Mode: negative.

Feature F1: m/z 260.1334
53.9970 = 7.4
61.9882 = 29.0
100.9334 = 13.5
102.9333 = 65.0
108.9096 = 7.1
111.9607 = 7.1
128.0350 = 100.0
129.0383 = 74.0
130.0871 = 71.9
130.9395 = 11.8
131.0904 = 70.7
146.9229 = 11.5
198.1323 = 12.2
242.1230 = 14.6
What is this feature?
Composition C11H19N2O5-; not identified further. What was isolated is the M+1 isotope of that ion. Elutes at 6.0 min. Collision energy 35.

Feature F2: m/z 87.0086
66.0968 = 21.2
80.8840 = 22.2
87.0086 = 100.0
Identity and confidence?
Composition C3H3O3-; not identified further. May be an in-source fragment. Elutes at 5.9 min. Collision energy 35.

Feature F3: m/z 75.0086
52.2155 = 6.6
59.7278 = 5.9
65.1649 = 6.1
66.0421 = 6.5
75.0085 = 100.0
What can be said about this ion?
Composition C2H3O3-; not identified further. A better scan would help confirm this. Elutes at 6.1 min. Collision energy 35.

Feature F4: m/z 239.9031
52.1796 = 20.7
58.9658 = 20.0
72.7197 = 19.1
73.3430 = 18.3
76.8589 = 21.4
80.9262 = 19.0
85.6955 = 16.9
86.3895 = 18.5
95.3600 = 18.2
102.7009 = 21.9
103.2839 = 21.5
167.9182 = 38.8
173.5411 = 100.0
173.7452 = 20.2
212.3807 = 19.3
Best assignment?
Likely inorganic or metal-containing ion. A better scan would help confirm this. Elutes at 6.0 min. Collision energy 35.

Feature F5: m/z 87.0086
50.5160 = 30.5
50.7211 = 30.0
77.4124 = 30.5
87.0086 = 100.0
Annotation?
Composition C3H3O3-; not identified further. May be an in-source fragment. Elutes at 6.1 min. Collision energy 35.

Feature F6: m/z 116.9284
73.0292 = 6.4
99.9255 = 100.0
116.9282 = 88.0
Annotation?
Likely inorganic or metal-containing ion. Elutes at 6.0 min. Collision energy 35.

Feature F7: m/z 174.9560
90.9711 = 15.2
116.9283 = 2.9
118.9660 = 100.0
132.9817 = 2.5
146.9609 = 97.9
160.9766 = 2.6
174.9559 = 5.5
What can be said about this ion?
Probably not a sample metabolite as such: calcium adduct ion, CaC3H3O6-. Elutes at 6.1 min. Collision energy 35.

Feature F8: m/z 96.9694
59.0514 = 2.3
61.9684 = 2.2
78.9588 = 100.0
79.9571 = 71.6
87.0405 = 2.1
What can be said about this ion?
Likely inorganic or metal-containing ion. The spectrum may be mixed. Elutes at 6.0 min. Collision energy 35.

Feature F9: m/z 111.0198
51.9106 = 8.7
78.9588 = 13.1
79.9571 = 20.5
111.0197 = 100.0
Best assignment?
Best ion formula, uncertain: C4H3N2O2-. A better scan would help confirm this. Elutes at 6.0 min. Collision energy 35.

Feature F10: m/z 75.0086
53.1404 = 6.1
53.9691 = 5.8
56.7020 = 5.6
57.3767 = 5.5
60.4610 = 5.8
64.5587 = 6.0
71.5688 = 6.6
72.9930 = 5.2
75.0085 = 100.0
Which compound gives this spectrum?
Composition C2H3O3-; not identified further. A better scan would help confirm this. Elutes at 6.0 min. Collision energy 35.

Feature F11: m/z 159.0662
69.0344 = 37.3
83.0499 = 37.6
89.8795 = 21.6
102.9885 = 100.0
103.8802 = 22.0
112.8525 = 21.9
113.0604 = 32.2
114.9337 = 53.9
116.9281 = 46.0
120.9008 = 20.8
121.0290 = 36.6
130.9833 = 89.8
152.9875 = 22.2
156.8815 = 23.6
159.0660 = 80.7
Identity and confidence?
Best ion formula, uncertain: C7H11O4-. A better scan would help confirm this. Some main peaks are unassigned, so the spectrum may be mixed. Elutes at 6.0 min. Collision energy 35.

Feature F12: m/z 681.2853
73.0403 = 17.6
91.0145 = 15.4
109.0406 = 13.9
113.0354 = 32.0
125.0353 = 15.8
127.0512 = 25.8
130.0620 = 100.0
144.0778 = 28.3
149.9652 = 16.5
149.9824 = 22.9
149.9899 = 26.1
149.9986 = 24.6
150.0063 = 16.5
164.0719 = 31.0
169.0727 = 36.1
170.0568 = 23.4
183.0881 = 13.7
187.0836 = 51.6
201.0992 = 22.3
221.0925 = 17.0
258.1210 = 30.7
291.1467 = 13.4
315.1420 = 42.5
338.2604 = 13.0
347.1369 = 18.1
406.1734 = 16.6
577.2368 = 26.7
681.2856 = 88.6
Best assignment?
C28H41N8O12-; most likely C28H42N8O12 as [M-H]-. No structure assigned. Likely class: Polypeptides. A better scan would help confirm this. Elutes at 5.9 min. Collision energy 35.
Peak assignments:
- 73.0403: C2H5N2O-
- 109.0406: C5H5N2O-
- 113.0354: C4H5N2O2-
- 125.0353: C5H5N2O2-
- 127.0512: C5H7N2O2-
- 130.0620: C4H8N3O2-
- 144.0778: C5H10N3O2-
- 164.0719: C9H10NO2-
- 169.0727: C6H9N4O2-
- 170.0568: C6H8N3O3-
- 183.0881: C7H11N4O2-
- 187.0836: C6H11N4O3-
- 201.0992: C7H13N4O3-
- 221.0925: C11H13N2O3-
- 258.1210: C9H16N5O4-
- 291.1467: C16H21NO4-•
- 315.1420: C11H19N6O5-
- 347.1369: C17H15N8O-
- 577.2368: C24H33N8O9-
- 681.2856: C28H41N8O12- (precursor)

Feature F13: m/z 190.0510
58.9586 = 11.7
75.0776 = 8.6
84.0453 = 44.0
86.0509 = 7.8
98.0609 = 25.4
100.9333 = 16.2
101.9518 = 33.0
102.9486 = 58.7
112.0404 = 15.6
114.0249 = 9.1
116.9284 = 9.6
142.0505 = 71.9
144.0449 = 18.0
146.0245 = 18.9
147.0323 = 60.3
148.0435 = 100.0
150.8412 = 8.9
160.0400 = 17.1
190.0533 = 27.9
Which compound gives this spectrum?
Composition C10H8NO3-; not identified further. The spectrum may be mixed. Elutes at 5.9 min. Collision energy 35.

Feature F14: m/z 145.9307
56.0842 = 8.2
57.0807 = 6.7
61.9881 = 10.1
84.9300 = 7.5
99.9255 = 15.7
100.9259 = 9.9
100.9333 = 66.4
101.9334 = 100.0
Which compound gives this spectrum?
Likely inorganic or metal-containing ion. Elutes at 6.0 min. Collision energy 35.

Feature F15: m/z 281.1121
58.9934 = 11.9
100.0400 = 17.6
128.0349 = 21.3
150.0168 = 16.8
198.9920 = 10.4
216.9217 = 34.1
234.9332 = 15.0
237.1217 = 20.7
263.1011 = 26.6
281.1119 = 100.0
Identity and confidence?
Composition C11H18N2NaO5-; not identified further. Likely class: Carboxylic acids and derivatives. This ion alone may not settle the call. Elutes at 6.0 min. Collision energy 35.
Peak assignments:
- 100.0400: C4H6NO2-
- 128.0349: C5H6NO3-
- 150.0168: C5H5NNaO3-
- 237.1217: C10H18N2NaO3- (CO2 lost)
- 263.1011: C11H16N2NaO4- (H2O lost)
- 281.1119: C11H18N2NaO5- (precursor)

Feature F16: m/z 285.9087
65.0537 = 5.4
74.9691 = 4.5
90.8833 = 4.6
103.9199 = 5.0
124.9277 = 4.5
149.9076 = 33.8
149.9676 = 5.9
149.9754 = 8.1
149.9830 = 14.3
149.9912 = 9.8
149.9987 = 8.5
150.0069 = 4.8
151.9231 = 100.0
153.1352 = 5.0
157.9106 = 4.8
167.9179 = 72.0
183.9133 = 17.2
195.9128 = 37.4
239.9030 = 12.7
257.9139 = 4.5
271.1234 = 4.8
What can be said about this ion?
Likely inorganic or metal-containing ion. Elutes at 5.9 min. Collision energy 35.

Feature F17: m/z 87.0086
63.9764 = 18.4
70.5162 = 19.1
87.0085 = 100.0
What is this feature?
Composition C3H3O3-; not identified further. May be an in-source fragment. Elutes at 6.0 min. Collision energy 35.

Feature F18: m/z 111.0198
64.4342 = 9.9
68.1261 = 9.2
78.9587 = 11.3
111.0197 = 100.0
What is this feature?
Best ion formula, uncertain: C4H3N2O2-. A better scan would help confirm this. Elutes at 5.9 min. Collision energy 35.

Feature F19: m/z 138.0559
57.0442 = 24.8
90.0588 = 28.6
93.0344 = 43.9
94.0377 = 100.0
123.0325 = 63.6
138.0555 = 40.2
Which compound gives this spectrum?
Best ion formula, uncertain: C7H8NO2-. A better scan would help confirm this. Some main peaks are unassigned, so the spectrum may be mixed. Elutes at 6.0 min. Collision energy 35.

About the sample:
Sample origin: Homo sapiens
Acquired on: Thermo Fusion Tribrid Orbitrap
Material: colon biopsy
Clinical group: ulcerative colitis
Treatment: before FMT-AID
Run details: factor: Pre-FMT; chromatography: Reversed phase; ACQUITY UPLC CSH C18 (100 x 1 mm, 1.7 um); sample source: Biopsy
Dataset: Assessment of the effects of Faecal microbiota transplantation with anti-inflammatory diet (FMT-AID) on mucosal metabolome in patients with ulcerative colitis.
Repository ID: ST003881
